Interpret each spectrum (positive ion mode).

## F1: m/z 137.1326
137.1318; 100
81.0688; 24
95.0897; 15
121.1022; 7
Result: Composition C10H17+; not identified further. Elutes at 8.2 min.

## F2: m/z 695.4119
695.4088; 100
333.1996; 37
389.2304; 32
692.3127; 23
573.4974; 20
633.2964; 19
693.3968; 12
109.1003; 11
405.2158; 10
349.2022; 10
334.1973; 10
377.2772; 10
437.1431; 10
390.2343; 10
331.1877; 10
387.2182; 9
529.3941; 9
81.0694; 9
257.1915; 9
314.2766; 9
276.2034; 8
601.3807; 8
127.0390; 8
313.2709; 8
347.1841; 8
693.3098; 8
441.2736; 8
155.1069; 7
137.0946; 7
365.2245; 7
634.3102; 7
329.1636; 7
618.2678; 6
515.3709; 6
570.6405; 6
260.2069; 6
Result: Fragments with one fitting formula: 155.1069 C9H15O2+, 109.1003 C8H13+, 81.0694 C6H9+. Formula: undetermined. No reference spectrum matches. Elutes at 8.7 min.

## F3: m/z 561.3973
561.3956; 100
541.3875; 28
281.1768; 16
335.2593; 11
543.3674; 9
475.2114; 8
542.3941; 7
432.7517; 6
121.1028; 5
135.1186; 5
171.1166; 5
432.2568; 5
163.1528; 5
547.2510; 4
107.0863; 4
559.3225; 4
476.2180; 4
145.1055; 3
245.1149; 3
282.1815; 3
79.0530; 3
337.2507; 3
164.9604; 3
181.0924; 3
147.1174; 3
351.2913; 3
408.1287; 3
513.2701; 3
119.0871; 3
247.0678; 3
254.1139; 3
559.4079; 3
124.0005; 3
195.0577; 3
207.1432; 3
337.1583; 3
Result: Fragments with one fitting formula: 171.1166 C13H15+, 147.1174 C11H15+, 107.0863 C8H11+. Formula: undetermined. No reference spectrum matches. Elutes at 8.3 min.

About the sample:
Sample origin: Citrus sinensis
Instrument: maXis 4G
Preparation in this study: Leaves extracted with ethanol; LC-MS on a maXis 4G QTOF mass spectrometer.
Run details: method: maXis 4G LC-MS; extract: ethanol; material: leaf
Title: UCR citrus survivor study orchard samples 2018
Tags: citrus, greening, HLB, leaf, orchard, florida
